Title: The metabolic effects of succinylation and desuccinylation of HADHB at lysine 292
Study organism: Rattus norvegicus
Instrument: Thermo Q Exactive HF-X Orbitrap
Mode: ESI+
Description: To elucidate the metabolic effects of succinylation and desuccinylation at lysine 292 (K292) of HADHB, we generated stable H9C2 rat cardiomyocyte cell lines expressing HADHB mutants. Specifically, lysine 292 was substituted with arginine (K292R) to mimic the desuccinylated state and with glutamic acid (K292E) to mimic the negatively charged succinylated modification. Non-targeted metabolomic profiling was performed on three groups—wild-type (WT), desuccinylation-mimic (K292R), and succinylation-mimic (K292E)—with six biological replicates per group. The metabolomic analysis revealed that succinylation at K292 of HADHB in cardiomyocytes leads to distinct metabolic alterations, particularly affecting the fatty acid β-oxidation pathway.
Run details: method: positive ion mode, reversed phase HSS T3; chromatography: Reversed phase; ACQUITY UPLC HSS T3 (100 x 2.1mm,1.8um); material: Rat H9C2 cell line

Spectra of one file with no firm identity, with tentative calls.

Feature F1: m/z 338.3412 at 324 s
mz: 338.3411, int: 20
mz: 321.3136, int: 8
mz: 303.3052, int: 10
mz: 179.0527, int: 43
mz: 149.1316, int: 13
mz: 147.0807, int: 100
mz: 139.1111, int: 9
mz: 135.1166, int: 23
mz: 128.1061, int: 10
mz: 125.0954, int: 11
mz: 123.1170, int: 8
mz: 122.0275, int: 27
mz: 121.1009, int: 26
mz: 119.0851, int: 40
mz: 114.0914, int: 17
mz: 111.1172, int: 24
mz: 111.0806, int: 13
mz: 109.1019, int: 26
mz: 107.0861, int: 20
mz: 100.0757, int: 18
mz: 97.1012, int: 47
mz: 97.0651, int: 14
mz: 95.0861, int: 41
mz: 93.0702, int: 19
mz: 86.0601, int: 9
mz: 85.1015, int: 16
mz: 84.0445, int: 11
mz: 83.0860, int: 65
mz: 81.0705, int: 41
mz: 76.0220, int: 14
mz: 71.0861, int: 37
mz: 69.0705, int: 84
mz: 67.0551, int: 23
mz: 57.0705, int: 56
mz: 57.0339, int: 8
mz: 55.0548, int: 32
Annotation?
Tentatively the lipid FA 22:1 amide (C22H43NO, [M+H]+).
Peaks:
  55.0548: C4H7+
  57.0339: C3H5O+
  57.0705: C4H9+
  67.0551: C5H7+
  69.0705: C5H9+
  71.0861: C5H11+
  81.0705: C6H9+
  83.0860: C6H11+
  84.0445: C4H6NO+
  85.1015: C6H13+
  86.0601: C4H8NO+
  93.0702: C7H9+
  95.0861: C7H11+
  97.0651: C6H9O+
  97.1012: C7H13+
  100.0757: C5H10NO+
  107.0861: C8H11+
  109.1019: C8H13+
  111.0806: C7H11O+
  111.1172: C8H15+
  114.0914: C6H12NO+
  119.0851: C9H11+
  121.1009: C9H13+
  123.1170: C9H15+
  135.1166: C10H15+
  303.3052: C22H39+ loss of H2O + NH3
  338.3411: C22H44NO+ (precursor)

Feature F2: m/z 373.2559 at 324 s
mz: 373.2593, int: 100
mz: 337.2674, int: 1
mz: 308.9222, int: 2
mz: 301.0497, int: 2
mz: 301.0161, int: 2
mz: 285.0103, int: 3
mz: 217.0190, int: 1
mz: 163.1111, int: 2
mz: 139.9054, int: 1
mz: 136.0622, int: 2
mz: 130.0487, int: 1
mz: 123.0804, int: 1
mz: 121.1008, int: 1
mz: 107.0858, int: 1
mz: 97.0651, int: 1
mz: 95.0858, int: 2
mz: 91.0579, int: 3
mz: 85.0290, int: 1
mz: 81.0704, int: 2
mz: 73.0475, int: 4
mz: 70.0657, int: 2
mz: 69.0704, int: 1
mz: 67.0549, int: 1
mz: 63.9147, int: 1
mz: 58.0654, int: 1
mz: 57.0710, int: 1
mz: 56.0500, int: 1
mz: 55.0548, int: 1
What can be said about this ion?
By mass alone: 136.0622 C5H6N5+, 107.0858 C8H11+, 97.0651 C6H9O+, 95.0858 C7H11+, 85.0290 C4H5O2+, 81.0704 C6H9+, 70.0657 C4H8N+, 69.0704 C5H9+, 67.0549 C5H7+, 58.0654 C3H8N+, 56.0500 C3H6N+, 55.0548 C4H7+.

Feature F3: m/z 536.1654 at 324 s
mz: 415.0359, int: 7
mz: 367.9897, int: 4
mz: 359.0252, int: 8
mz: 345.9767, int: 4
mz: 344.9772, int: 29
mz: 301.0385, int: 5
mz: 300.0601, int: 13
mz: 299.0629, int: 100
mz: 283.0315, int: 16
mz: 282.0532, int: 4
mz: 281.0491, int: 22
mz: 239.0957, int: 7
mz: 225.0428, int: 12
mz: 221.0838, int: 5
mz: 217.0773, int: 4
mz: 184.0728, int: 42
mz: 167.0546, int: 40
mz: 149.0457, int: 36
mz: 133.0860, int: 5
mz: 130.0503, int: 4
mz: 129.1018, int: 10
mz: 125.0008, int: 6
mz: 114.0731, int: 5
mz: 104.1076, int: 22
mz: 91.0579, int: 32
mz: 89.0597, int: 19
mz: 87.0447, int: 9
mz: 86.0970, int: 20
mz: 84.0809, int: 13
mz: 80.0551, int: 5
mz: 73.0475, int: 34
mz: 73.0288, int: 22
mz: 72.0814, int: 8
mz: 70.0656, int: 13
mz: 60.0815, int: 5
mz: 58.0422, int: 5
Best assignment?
By mass alone: 104.1076 C5H14NO+, 89.0597 C4H9O2+, 87.0447 C4H7O2+, 86.0970 C5H12N+, 84.0809 C5H10N+, 73.0288 C3H5O2+, 72.0814 C4H10N+, 70.0656 C4H8N+.

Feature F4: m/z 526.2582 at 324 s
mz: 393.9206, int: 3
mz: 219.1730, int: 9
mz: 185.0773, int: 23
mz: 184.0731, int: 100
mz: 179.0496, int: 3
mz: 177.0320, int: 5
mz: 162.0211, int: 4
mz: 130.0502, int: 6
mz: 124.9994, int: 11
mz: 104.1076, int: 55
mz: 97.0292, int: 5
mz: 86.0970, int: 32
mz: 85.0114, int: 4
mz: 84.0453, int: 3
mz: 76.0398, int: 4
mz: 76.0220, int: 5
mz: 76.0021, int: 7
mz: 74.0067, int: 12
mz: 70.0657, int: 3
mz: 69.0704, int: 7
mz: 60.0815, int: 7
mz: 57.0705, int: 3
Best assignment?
By mass alone: 130.0502 C5H8NO3+, 104.1076 C5H14NO+, 97.0292 C5H5O2+, 86.0970 C5H12N+, 69.0704 C5H9+, 60.0815 C3H10N+.

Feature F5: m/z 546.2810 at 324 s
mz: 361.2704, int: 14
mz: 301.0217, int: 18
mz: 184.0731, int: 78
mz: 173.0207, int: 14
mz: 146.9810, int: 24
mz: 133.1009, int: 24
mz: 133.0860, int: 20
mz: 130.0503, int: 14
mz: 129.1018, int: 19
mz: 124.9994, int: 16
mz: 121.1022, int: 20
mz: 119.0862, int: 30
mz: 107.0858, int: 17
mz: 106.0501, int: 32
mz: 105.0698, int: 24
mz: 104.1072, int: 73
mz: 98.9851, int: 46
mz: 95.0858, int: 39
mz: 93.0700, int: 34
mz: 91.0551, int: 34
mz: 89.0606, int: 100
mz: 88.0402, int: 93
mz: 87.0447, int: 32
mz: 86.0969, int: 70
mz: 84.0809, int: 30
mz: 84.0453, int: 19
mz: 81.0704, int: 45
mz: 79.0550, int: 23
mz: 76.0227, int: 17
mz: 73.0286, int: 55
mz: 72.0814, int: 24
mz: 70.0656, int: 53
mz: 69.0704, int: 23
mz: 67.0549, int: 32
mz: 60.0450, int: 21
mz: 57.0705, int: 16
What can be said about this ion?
Best ion formula, uncertain: C26H45NO9P+. The call may need more than this one scan.
Peaks:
  57.0705: C4H9+
  60.0450: C2H6NO+
  67.0549: C5H7+
  69.0704: C5H9+
  70.0656: C4H8N+
  72.0814: C4H10N+
  73.0286: C3H5O2+
  79.0550: C6H7+
  81.0704: C6H9+
  84.0453: C4H6NO+
  84.0809: C5H10N+
  86.0969: C5H12N+
  87.0447: C4H7O2+
  88.0402: C3H6NO2+
  89.0606: C4H9O2+
  91.0551: C7H7+
  93.0700: C7H9+
  95.0858: C7H11+
  98.9851: H4O4P+
  104.1072: C5H14NO+
  105.0698: C8H9+
  106.0501: C3H8NO3+
  107.0858: C8H11+
  119.0862: C9H11+
  121.1022: C9H13+
  124.9994: C2H6O4P+
  130.0503: C5H8NO3+
  133.0860: C6H13O3+
  133.1009: C10H13+
  146.9810: C3HNO6+•
  173.0207: C3H10O6P+
  184.0731: C5H15NO4P+

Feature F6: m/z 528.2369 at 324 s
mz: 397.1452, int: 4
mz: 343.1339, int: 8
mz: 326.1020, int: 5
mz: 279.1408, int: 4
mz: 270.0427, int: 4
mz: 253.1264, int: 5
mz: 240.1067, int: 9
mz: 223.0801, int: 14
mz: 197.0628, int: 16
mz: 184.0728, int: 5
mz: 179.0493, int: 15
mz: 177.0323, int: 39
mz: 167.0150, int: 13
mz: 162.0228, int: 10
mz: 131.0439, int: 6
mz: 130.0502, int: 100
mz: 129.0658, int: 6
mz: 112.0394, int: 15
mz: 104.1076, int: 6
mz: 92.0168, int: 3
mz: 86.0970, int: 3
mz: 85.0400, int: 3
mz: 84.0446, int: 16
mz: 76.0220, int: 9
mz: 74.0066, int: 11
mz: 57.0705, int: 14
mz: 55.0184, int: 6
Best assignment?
Tentatively CC(C)(C)c1cc(C(C)(C)C)c(SCC(NC(=O)CCC(N)C(=O)O)C(=O)NCC(=O)O)c(O)c1O or a related isomer (C24H37N3O8S, [M+H]+). Class: Carboxylic acids and derivatives.
Peaks:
  55.0184: C3H3O+
  57.0705: C4H9+
  74.0066: C2H4NS+
  76.0220: C2H6NS+
  84.0446: C4H6NO+
  104.1076: C5H14NO+
  112.0394: C5H6NO2+
  129.0658: C5H9N2O2+
  130.0502: C5H8NO3+
  162.0228: C5H8NO3S+
  167.0150: C6H5N3OS+•
  184.0728: C7H10N3O3+
  197.0628: C8H11N3OS+•
  223.0801: C12H15O2S+
  240.1067: C12H18NO2S+
  253.1264: C14H21O2S+
  326.1020: C10H20N3O7S+
  343.1339: C15H23N2O5S+ loss of C9H15NO3

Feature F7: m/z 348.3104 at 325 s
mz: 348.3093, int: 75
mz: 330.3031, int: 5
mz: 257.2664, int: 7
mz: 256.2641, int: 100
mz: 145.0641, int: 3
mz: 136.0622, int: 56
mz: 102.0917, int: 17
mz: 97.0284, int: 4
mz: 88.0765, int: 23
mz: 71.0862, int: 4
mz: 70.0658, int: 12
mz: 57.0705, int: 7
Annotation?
By mass alone: 136.0622 C5H6N5+, 102.0917 C5H12NO+, 88.0765 C4H10NO+, 70.0658 C4H8N+, 57.0705 C4H9+.

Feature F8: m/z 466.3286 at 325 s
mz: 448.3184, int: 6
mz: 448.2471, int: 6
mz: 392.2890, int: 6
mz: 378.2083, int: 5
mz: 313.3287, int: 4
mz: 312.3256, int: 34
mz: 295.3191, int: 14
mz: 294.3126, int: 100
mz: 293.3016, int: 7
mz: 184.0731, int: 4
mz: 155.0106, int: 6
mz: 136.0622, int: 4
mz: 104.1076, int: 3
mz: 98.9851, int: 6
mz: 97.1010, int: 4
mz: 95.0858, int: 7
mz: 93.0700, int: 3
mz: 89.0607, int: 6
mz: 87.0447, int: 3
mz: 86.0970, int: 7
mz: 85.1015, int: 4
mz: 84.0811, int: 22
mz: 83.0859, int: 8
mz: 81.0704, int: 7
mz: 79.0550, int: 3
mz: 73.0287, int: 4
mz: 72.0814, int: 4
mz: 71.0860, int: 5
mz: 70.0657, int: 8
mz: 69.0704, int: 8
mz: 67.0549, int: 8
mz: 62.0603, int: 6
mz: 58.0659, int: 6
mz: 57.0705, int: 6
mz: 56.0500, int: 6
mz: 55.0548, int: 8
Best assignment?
Composition C23H49NO6P+; not identified further.

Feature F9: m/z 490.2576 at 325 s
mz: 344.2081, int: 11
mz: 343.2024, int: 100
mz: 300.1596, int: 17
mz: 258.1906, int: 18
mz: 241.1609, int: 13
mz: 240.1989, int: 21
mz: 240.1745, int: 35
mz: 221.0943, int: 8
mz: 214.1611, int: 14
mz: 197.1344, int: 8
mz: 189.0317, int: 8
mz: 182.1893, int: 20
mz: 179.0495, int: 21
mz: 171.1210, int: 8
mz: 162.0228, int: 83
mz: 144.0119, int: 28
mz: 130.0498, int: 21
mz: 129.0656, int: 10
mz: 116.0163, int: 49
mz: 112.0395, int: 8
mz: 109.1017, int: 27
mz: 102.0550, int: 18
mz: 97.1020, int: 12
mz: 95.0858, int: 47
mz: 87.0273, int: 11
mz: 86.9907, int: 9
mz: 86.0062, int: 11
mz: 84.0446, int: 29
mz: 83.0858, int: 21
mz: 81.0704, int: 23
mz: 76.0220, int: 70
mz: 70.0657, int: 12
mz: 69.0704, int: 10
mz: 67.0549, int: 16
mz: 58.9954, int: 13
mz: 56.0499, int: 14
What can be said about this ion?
By mass alone: 130.0498 C5H8NO3+, 112.0395 C5H6NO2+, 109.1017 C8H13+, 102.0550 C4H8NO2+, 97.1020 C7H13+, 95.0858 C7H11+, 84.0446 C4H6NO+, 83.0858 C6H11+, 81.0704 C6H9+, 70.0657 C4H8N+, 69.0704 C5H9+, 67.0549 C5H7+, 56.0499 C3H6N+. Ranked ion formulas (unconfirmed): C22H40N3O7S+ 0.13.

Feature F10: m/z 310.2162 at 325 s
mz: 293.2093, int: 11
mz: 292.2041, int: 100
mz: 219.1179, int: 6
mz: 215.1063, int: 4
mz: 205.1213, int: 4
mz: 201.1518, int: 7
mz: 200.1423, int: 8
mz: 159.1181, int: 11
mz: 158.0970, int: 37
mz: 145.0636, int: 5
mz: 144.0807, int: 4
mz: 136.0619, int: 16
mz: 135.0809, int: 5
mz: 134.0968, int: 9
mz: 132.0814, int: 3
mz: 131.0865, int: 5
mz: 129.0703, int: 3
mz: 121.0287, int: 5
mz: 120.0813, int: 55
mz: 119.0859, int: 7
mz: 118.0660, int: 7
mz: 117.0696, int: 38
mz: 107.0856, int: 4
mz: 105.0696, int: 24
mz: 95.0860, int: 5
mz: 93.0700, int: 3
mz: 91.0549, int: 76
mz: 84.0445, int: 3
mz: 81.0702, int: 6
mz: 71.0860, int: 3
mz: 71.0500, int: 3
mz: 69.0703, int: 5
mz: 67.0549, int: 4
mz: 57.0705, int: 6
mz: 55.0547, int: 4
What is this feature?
Likely formula C21H27NO ([M+H]+, ion C21H28NO+).
Peaks:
  55.0547: C4H7+
  57.0705: C4H9+
  69.0703: C5H9+
  81.0702: C6H9+
  91.0549: C7H7+
  95.0860: C7H11+
  105.0696: C8H9+
  107.0856: C8H11+
  117.0696: C9H9+ loss of C12H19NO
  118.0660: C8H8N+ loss of C13H20O
  119.0859: C9H11+ loss of C12H17NO
  120.0813: C8H10N+ loss of C13H18O
  131.0865: C10H11+ loss of C11H17NO
  134.0968: C9H12N+ loss of C12H16O
  135.0809: C9H11O+ loss of C12H17N
  158.0970: C11H12N+ loss of C10H16O
  159.1181: C12H15+ loss of C9H13NO

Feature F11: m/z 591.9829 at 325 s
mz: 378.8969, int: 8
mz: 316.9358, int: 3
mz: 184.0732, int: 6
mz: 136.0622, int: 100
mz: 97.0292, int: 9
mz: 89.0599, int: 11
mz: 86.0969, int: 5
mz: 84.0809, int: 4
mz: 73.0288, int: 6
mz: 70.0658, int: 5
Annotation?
By mass alone: 136.0622 C5H6N5+, 97.0292 C5H5O2+, 89.0599 C4H9O2+, 86.0969 C5H12N+, 73.0288 C3H5O2+.

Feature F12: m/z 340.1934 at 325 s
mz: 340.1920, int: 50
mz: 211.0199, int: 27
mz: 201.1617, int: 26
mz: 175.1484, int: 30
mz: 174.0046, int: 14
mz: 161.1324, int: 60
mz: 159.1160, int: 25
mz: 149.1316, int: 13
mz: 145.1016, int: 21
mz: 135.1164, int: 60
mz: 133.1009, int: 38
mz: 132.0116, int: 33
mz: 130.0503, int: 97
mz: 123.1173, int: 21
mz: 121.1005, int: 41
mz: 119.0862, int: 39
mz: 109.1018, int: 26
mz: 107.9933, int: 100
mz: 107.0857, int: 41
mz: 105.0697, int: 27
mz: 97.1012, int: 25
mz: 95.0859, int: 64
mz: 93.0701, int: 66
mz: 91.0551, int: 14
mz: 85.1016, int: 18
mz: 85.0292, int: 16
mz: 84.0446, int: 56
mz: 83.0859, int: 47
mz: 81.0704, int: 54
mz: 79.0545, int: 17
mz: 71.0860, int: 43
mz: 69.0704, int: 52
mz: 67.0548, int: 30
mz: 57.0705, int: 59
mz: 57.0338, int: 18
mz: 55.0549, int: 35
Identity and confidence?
Likely formula C18H29NO3S ([M+H]+, ion C18H30NO3S+).
Peaks:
  55.0549: C4H7+
  57.0338: C3H5O+
  57.0705: C4H9+
  67.0548: C5H7+
  69.0704: C5H9+
  71.0860: C5H11+
  79.0545: C6H7+
  81.0704: C6H9+
  83.0859: C6H11+
  84.0446: C4H6NO+
  85.0292: C4H5O2+
  85.1016: C6H13+
  91.0551: C7H7+
  93.0701: C7H9+
  95.0859: C7H11+
  97.1012: C7H13+
  105.0697: C8H9+
  107.0857: C8H11+
  109.1018: C8H13+
  119.0862: C9H11+
  123.1173: C9H15+
  130.0503: C5H8NO3+
  132.0116: C4H6NO2S+
  133.1009: C10H13+
  135.1164: C10H15+
  145.1016: C11H13+ loss of C7H17NO3S
  161.1324: C12H17+ loss of C6H13NO3S
  175.1484: C13H19+ loss of C5H11NO3S
  340.1920: C18H30NO3S+ (precursor)

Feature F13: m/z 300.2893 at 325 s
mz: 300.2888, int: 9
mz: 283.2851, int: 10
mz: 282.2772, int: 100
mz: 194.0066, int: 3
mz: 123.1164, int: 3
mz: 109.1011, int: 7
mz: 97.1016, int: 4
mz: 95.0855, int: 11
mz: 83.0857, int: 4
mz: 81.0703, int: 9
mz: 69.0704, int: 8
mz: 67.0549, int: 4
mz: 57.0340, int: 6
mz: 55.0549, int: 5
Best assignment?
Composition C18H38NO2+; not identified further.

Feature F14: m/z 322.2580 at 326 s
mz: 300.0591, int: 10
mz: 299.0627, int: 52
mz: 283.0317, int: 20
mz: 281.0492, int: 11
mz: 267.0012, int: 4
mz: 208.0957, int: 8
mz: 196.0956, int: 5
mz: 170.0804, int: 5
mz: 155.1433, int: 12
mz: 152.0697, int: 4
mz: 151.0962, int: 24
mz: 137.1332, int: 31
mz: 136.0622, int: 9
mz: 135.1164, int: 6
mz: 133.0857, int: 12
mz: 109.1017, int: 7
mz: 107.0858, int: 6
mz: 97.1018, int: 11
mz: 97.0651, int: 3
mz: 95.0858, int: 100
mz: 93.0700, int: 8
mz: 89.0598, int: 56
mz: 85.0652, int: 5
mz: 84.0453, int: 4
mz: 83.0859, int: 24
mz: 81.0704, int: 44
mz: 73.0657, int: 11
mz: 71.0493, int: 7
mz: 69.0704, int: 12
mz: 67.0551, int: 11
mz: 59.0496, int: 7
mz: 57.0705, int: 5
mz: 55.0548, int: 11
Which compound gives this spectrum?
By mass alone: 137.1332 C10H17+, 109.1017 C8H13+, 107.0858 C8H11+, 97.1018 C7H13+, 95.0858 C7H11+, 93.0700 C7H9+, 89.0598 C4H9O2+, 85.0652 C5H9O+, 83.0859 C6H11+, 81.0704 C6H9+, 73.0657 C4H9O+, 71.0493 C4H7O+, 69.0704 C5H9+, 67.0551 C5H7+, 59.0496 C3H7O+, 55.0548 C4H7+.

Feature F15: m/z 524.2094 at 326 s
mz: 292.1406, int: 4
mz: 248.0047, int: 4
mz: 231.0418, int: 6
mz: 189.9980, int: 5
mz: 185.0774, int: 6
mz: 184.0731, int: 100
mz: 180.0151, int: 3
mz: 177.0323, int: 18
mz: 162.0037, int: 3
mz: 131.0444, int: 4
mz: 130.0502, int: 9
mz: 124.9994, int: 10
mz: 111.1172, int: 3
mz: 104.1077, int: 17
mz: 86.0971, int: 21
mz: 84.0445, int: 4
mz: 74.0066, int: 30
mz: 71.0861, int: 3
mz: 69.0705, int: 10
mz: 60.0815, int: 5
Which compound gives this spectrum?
By mass alone: 130.0502 C5H8NO3+, 104.1077 C5H14NO+, 86.0971 C5H12N+, 69.0705 C5H9+.

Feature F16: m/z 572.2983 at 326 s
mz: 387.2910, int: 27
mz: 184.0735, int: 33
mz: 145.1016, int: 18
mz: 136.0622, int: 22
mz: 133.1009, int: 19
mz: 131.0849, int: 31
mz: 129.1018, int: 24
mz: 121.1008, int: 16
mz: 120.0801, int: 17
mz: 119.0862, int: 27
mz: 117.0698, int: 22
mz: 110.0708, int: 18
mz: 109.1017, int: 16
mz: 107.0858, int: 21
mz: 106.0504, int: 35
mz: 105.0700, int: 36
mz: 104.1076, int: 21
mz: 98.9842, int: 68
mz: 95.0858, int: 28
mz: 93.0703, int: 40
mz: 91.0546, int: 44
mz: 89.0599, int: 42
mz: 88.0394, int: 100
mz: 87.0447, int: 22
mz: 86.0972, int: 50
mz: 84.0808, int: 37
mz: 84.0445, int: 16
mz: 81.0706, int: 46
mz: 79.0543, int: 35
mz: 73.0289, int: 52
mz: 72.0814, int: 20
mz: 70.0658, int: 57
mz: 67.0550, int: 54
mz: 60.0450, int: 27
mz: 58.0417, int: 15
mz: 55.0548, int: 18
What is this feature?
Tentatively the lipid LPS 22:5 (C28H46NO9P, [M+H]+).
Peaks:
  55.0548: C4H7+
  60.0450: C2H6NO+
  67.0550: C5H7+
  70.0658: C4H8N+
  72.0814: C4H10N+
  73.0289: C3H5O2+
  79.0543: C6H7+
  81.0706: C6H9+
  84.0445: C4H6NO+
  84.0808: C5H10N+
  86.0972: C5H12N+
  87.0447: C4H7O2+
  88.0394: C3H6NO2+
  89.0599: C4H9O2+
  91.0546: C7H7+
  93.0703: C7H9+
  95.0858: C7H11+
  98.9842: H4O4P+
  104.1076: C5H14NO+
  105.0700: C8H9+
  106.0504: C3H8NO3+
  107.0858: C8H11+
  109.1017: C8H13+
  117.0698: C9H9+
  119.0862: C9H11+
  121.1008: C9H13+
  133.1009: C10H13+
  145.1016: C11H13+
  184.0735: C5H15NO4P+
  387.2910: C25H39O3+ loss of C3H8NO6P
